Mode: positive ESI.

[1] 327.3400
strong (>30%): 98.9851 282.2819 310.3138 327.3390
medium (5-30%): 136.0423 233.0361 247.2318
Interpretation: Best ion formula, uncertain: C20H43N2O+. This scan alone may not settle the call. Confidence 0.69. RT = 32.2 min.
Peaks: 282.2819 C18H36NO+ | 310.3138 C20H40NO+ | 327.3390 precursor

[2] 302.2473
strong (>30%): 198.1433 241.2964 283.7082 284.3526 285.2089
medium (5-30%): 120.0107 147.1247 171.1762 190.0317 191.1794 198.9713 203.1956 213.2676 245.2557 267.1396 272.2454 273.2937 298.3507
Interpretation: Best ion formula, uncertain: C18H33NNaO+. This ion alone may not settle the call. RT = 30.7 min

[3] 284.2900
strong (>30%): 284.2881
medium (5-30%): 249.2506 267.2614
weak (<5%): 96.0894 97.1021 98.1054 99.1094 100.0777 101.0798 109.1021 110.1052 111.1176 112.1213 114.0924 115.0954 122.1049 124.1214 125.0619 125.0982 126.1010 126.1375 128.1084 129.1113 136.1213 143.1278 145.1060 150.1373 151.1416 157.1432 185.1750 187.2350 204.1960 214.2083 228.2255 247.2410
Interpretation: Formula: undetermined. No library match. RT = 32.8 min

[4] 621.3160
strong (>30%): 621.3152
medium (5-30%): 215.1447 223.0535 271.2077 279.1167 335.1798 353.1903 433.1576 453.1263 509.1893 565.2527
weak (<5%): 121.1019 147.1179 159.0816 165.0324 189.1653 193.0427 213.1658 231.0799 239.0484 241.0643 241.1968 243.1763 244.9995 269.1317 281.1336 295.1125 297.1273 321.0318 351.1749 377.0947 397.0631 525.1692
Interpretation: C33H51O7P2+; most likely C33H50O7P2 as [M+H]+. No structure assigned. Confidence 0.84. RT = 31.0 min.
Structure candidates for C33H50O7P2 [M+H]+, most likely first: CC(C)(C)c1ccc(OP2(=O)OCC3(CO2)COP(=O)(c2ccc(C(C)(C)C)cc2C(C)(C)C)OC3)c(C(C)(C)C)c1 (in silico), p=0.08 | CC(C)(C)c1ccc(OP2OCC3(CO2)COP(=O)(Oc2ccc(C(C)(C)C)cc2C(C)(C)C)OC3)c(C(C)(C)C)c1, p=0.08 | not listed, p=0.84
Peaks: 147.1179 C11H15+ | 159.0816 C11H11O+ | 165.0324 C5H10O4P+ | 213.1658 C16H21+ | 215.1447 C15H19O+ | 223.0535 C11H12O3P+ | 241.0643 C11H14O4P+ | 243.1763 C17H23O+ | 244.9995 C5H11O7P2+ | 271.2077 C19H27O+ | 279.1167 C15H20O3P+ | 297.1273 C15H22O4P+ | 321.0318 C11H15O7P2+ | 335.1798 C19H28O3P+ | 353.1903 C19H30O4P+ | 377.0947 C15H23O7P2+ | 397.0631 C17H19O7P2+ | 433.1576 C19H31O7P2+ | 453.1263 C21H27O7P2+ | 509.1893 C25H35O7P2+ | 565.2527 C29H43O7P2+ | 621.3152 precursor

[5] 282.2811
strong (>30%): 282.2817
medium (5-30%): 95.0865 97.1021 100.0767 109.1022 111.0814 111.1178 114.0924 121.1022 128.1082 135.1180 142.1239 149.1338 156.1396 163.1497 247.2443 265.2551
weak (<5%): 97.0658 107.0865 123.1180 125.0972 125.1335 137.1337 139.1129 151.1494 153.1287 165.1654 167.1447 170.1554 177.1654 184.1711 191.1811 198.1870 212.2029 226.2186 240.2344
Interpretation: Tentatively the lipid FA 18:1 amide (C18H35NO, [M+H]+). Confidence 0.53. RT = 32.8 min.
Peaks: 95.0865 C7H11+ | 97.0658 C6H9O+ | 97.1021 C7H13+ | 100.0767 C5H10NO+ | 107.0865 C8H11+ | 109.1022 C8H13+ | 111.0814 C7H11O+ | 111.1178 C8H15+ | 114.0924 C6H12NO+ | 121.1022 C9H13+ | 123.1180 C9H15+ | 125.0972 C8H13O+ | 125.1335 C9H17+ | 128.1082 C7H14NO+ | 135.1180 C10H15+ | 137.1337 C10H17+ | 139.1129 C9H15O+ | 142.1239 C8H16NO+ | 149.1338 C11H17+ | 151.1494 C11H19+ | 153.1287 C10H17O+ | 156.1396 C9H18NO+ | 165.1654 C12H21+ | 167.1447 C11H19O+ | 170.1554 C10H20NO+ | 184.1711 C11H22NO+ | 198.1870 C12H24NO+ | 212.2029 C13H26NO+ | 226.2186 C14H28NO+ | 240.2344 C15H30NO+ | 247.2443 C18H31+ | 265.2551 C18H33O+ | 282.2817 precursor

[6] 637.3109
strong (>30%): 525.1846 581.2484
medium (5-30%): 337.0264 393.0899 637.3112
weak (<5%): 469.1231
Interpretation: Losses from the precursor: C4H8 to 581.2484. Formula candidates: C33H51O8P2+, score 0.30. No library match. RT = 31.3 min

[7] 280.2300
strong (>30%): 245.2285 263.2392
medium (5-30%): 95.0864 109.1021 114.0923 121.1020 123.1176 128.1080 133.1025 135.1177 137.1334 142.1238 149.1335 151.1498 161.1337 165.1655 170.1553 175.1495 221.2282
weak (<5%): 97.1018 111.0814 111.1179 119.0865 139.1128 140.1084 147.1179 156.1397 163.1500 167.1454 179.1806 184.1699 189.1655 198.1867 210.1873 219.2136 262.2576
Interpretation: Fragments with one fitting formula: 170.1553 C10H20NO+, 165.1655 C12H21+, 161.1337 C12H17+, 151.1498 C11H19+, 149.1335 C11H17+, 142.1238 C8H16NO+, 137.1334 C10H17+, 133.1025 C10H13+, 128.1080 C7H14NO+, 114.0923 C6H12NO+, 109.1021 C8H13+. Formula: undetermined. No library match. RT = 32.2 min

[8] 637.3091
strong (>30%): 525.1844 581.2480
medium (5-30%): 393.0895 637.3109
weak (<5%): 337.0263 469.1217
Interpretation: Formula candidates: C33H49O10S+, score 0.10. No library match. RT = 32.3 min

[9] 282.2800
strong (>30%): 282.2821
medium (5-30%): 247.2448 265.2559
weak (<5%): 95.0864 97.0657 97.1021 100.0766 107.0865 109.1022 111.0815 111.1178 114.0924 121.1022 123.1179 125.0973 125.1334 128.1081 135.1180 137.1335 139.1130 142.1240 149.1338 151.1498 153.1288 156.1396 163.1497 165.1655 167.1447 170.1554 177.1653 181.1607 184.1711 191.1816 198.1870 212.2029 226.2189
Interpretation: Tentatively the lipid FA 18:1 amide (C18H35NO, [M+H]+). Confidence 0.53. RT = 30.8 min.
Peaks: 95.0864 C7H11+ | 97.0657 C6H9O+ | 97.1021 C7H13+ | 100.0766 C5H10NO+ | 107.0865 C8H11+ | 109.1022 C8H13+ | 111.0815 C7H11O+ | 111.1178 C8H15+ | 114.0924 C6H12NO+ | 121.1022 C9H13+ | 123.1179 C9H15+ | 125.0973 C8H13O+ | 125.1334 C9H17+ | 128.1081 C7H14NO+ | 135.1180 C10H15+ | 137.1335 C10H17+ | 139.1130 C9H15O+ | 142.1240 C8H16NO+ | 149.1338 C11H17+ | 151.1498 C11H19+ | 153.1288 C10H17O+ | 156.1396 C9H18NO+ | 165.1655 C12H21+ | 167.1447 C11H19O+ | 170.1554 C10H20NO+ | 181.1607 C12H21O+ | 184.1711 C11H22NO+ | 198.1870 C12H24NO+ | 212.2029 C13H26NO+ | 226.2189 C14H28NO+ | 247.2448 C18H31+ | 265.2559 C18H33O+ | 282.2821 precursor

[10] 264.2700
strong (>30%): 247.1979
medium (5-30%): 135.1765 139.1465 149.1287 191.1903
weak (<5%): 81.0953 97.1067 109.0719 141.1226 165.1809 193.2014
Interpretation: Best ion formula, uncertain: C18H34N+. This scan alone may not settle the call. Some main peaks are unassigned, so the spectrum may be mixed. RT = 31.8 min

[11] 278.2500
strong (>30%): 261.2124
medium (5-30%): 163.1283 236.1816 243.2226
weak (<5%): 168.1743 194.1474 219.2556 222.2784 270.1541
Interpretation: Best ion formula, uncertain: C18H32NO+. This scan alone may not settle the call. Some main peaks are unassigned, so the spectrum may be mixed. RT = 30.5 min

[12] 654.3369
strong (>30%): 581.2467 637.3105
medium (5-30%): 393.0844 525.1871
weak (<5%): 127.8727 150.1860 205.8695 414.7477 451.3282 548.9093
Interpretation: Best ion formula, uncertain: C33H54NO8P2+. Confidence 0.58. RT = 30.5 min.
Structure candidates for C33H50O8P2 [M+NH4]+, most likely first: CC(C)(C)c1ccc(OP2(=O)OCC3(CO2)COP(=O)(Oc2ccc(C(C)(C)C)cc2C(C)(C)C)OC3)c(C(C)(C)C)c1, p=0.17 | not listed, p=0.83
Peaks: 581.2467 C29H43O8P2+ | 637.3105 C33H51O8P2+

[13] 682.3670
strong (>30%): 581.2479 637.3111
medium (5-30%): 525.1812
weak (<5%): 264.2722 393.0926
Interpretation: Formula candidates: C35H56NO10S+, score 0.30; C42H49N3NaO4+, score 0.08. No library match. RT = 30.7 min

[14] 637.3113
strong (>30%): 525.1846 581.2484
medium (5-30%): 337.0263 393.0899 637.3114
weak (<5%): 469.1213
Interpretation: Losses from the precursor: C4H8 to 581.2484. Formula candidates: C28H46N4NaO11+, score 0.12. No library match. RT = 30.2 min

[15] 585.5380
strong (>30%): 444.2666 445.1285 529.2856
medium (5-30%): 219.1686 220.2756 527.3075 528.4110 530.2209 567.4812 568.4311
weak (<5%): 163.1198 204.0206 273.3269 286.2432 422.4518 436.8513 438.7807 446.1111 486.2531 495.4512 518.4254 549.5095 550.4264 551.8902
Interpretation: Composition C36H70N2NaO2+; not identified further. This ion alone may not settle the call. Some main peaks are unassigned, so the spectrum may be mixed. RT = 31.7 min

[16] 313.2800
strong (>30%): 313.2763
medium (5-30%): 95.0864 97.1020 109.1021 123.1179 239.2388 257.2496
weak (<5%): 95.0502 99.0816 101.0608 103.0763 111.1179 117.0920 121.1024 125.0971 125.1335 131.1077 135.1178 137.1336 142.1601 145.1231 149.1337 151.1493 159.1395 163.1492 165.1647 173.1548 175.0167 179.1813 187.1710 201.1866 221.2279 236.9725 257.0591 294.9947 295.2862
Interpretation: Fragments with one fitting formula: 111.1179 C8H15+, 109.1021 C8H13+, 103.0763 C5H11O2+, 97.1020 C7H13+, 95.0864 C7H11+. Formula: undetermined. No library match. RT = 31.6 min

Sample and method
Organism or sample type: Mus musculus
Instrument: LTQ Orbitrap Velos
Preparation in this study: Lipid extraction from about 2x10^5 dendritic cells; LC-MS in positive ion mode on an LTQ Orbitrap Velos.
Time: 0 h
Material: dendritic cells
Method: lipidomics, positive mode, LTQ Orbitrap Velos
Treatment: untreated
Dataset: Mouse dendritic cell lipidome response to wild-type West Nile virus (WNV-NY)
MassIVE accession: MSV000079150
